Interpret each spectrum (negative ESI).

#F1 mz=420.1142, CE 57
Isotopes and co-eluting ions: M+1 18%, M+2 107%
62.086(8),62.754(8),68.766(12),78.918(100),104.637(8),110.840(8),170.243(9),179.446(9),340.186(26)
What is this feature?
Best ion formula, uncertain: C17H23BrN7O-. Eluted at 77 s.
Fragment ions: 340.186 C17H22N7O- loss of HBr | 78.918 Br-

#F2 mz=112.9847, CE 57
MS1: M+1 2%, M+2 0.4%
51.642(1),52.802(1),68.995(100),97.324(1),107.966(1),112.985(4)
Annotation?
Likely Trifluoroacetic acid, O=C(O)C(F)(F)F (C2HF3O2, [M-H]-). Likely class: Carboxylic acids and derivatives. A better scan would help confirm this. Eluted at 78 s.
Fragment ions: 112.985 C2F3O2- precursor | 68.995 CF3- loss of CO2
Structure candidates for C2HF3O2 [M-H]-, most likely first: Trifluoroacetic acid, O=C(O)C(F)(F)F (0.77) | none of these (0.23)

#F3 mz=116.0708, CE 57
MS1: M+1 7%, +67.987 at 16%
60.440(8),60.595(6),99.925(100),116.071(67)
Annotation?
Composition C5H10NO2-; not identified further. A better scan would help confirm this. Eluted at 78 s.

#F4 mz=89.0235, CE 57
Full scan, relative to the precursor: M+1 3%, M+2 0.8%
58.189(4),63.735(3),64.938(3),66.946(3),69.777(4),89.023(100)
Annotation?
Composition C3H5O3-; not identified further. A better scan would help confirm this. Eluted at 78 s.

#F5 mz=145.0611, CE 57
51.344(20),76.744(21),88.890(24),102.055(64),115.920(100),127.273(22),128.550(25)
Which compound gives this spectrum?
Best ion formula, uncertain: C5H9N2O3-. Much of the strong signal is not assigned to this ion. The spectrum may be mixed. Eluted at 79 s.

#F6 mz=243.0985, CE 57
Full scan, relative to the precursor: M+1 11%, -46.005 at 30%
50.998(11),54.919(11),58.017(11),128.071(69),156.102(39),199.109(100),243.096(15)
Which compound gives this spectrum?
Best ion formula, uncertain: C10H15N2O5-. Eluted at 79 s.
Fragment ions: 243.096 C10H15N2O5- precursor | 199.109 C9H15N2O3- loss of CO2 | 156.102 C8H14NO2- loss of C2HNO3 | 128.071 C6H10NO2-

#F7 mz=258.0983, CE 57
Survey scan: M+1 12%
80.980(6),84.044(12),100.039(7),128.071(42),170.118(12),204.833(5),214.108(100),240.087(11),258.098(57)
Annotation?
Best ion formula, uncertain: C11H16NO6-. Eluted at 79 s.
Fragment ions: 258.098 C11H16NO6- precursor | 240.087 C11H14NO5- loss of H2O | 214.108 C10H16NO4- loss of CO2 | 170.118 C9H16NO2- loss of C2O4 | 128.071 C6H10NO2- | 100.039 C4H6NO2- | 84.044 C4H6NO-
Structure candidates for C11H17NO6 [M-H]-, most likely first: 2-(oxane-2-carbonylamino)pentanedioic acid, O=C(O)CCC(NC(=O)C1CCCCO1)C(=O)O (0.05) | O=C(O)CCC(C(=O)O)N1CCCCC1C(=O)O (in silico) (0.04) | 2-[(2-methyloxolane-2-carbonyl)amino]pentanedioic acid, CC1(C(=O)NC(CCC(=O)O)C(=O)O)CCCO1 (0.04) | none of these (0.87)

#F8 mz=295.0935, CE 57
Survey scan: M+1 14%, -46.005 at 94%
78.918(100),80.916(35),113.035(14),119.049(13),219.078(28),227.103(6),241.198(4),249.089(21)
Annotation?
Best ion formula, uncertain: C13H15N2O6-. Eluted at 80 s.

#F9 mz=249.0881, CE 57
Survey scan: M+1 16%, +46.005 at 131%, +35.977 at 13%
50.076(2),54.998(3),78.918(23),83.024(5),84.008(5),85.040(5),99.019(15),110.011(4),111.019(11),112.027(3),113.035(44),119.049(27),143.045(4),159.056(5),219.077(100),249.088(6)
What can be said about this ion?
Likely Cyclo-(D-seryl-tyrosyl), O=C1NC(Cc2ccc(O)cc2)C(=O)NC1CO or a close isomer (C12H14N2O4, [M-H]-). Likely class: Carboxylic acids and derivatives. Eluted at 80 s.
Fragment ions: 249.088 C12H13N2O4- precursor | 219.077 C11H11N2O3- loss of CH2O | 159.056 C9H7N2O- loss of C3H6O3 | 119.049 C8H7O- | 113.035 C4H5N2O2- | 111.019 C4H3N2O2- | 99.019 C3H3N2O2- | 85.040 C3H5N2O- | 84.008 C3H2NO2- | 83.024 C3H3N2O-
Structure candidates for C12H14N2O4 [M-H]-, most likely first: Cyclo-(D-seryl-tyrosyl), O=C1NC(Cc2ccc(O)cc2)C(=O)NC1CO (0.75) | none of these (0.25)

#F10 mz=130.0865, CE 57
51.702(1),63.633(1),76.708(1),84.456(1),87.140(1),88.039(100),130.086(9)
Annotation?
Composition C6H12NO2-; not identified further. A better scan would help confirm this. The spectrum may be mixed. Eluted at 80 s.
Fragment ions: 130.086 C6H12NO2- precursor | 88.039 C3H6NO2- loss of C3H6

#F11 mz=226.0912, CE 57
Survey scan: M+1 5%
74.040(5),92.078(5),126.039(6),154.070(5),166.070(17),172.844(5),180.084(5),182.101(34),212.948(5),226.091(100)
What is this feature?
Best ion formula, uncertain: C7H16NO7-. A better scan would help confirm this. Eluted at 80 s.
Fragment ions: 226.091 C7H16NO7- precursor | 182.101 C6H16NO5- loss of CO2 | 166.070 C5H12NO5- loss of C2H4O2 | 154.070 C4H12NO5- loss of C3H4O2 | 126.039 C2H8NO5-

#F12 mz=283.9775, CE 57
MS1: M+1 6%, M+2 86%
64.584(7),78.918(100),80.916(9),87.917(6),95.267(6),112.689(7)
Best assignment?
Best ion formula, uncertain: C7H11BrNO6-. Eluted at 81 s.
Fragment ions: 78.918 Br-
Structure candidates for C5H8BrNO4 [M+CH3COO]-, most likely first: nibroxane, CC1OCC(Br)([N+](=O)[O-])CO1 (0.30) | none of these (0.70)

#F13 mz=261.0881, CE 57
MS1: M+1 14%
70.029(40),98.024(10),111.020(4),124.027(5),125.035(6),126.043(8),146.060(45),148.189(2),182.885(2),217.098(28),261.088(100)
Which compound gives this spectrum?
[M-H]- of C13H14N2O4; a weak lead is O=C(O)CC1NC(=O)C(Cc2ccccc2)NC1=O or something close to it. Likely class: Carboxylic acids and derivatives. Eluted at 81 s.
Fragment ions: 261.088 C13H13N2O4- precursor | 217.098 C12H13N2O2- loss of CO2 | 146.060 C9H8NO- | 125.035 C5H5N2O2- | 111.020 C4H3N2O2- | 98.024 C4H4NO2- | 70.029 C3H4NO-
Structure candidates for C13H14N2O4 [M-H]-, most likely first: O=C(O)CC1NC(=O)C(Cc2ccccc2)NC1=O (0.67) | 6-amino-3-benzyl-1,4-oxazocane-2,5,8-trione, NC1CC(=O)OC(=O)C(Cc2ccccc2)NC1=O (0.05) | none of these (0.28)

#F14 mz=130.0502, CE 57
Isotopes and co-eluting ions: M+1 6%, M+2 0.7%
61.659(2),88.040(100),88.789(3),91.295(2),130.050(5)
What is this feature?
Composition C5H8NO3-; not identified further. A better scan would help confirm this. Eluted at 81 s.
Fragment ions: 130.050 C5H8NO3- precursor | 88.040 C3H6NO2- loss of C2H2O
Structure candidates for C5H9NO3 [M-H]-, most likely first: N-acetylalanine, CC(=O)NC(C)C(=O)O (0.20) | N-Acetyl-beta-alanine, CC(=O)NCCC(=O)O (0.07) | none of these (0.73)

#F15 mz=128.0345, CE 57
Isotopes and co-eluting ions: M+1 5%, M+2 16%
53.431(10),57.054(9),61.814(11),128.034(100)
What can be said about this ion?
Composition C5H6NO3-; not identified further. A better scan would help confirm this. Eluted at 82 s.

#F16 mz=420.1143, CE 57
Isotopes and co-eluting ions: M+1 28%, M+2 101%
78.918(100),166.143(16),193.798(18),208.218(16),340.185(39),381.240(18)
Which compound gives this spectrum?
Best ion formula, uncertain: C17H23BrN7O-. A better scan would help confirm this. Eluted at 82 s.
Fragment ions: 340.185 C17H22N7O- loss of HBr | 78.918 Br-

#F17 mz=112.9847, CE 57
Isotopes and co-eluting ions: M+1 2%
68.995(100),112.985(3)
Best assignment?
Likely Trifluoroacetic acid, O=C(O)C(F)(F)F (C2HF3O2, [M-H]-). Likely class: Carboxylic acids and derivatives. A better scan would help confirm this. Eluted at 82 s.
Fragment ions: 112.985 C2F3O2- precursor | 68.995 CF3- loss of CO2
Structure candidates for C2HF3O2 [M-H]-, most likely first: Trifluoroacetic acid, O=C(O)C(F)(F)F (0.77) | none of these (0.23)

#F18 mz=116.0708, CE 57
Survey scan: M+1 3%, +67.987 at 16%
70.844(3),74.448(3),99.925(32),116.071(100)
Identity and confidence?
Composition C5H10NO2-; not identified further. A better scan would help confirm this. Eluted at 82 s.

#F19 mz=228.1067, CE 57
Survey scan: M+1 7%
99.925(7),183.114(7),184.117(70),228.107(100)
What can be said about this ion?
Composition C10H15N2O4-; not identified further. The selected precursor is its M+1 isotope peak. Eluted at 83 s.

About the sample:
Instrument: Thermo Q Exactive HF hybrid Orbitrap
Material: bacterial growth medium
Medium: Brain Heart Infusion
Run type: medium control
Dose: 20 µM
Run details: factor: Mecillinam; chromatography: HILIC; ACQUITY UPLC BEH Amide (150 x 2.1mm,1.7um)
Project: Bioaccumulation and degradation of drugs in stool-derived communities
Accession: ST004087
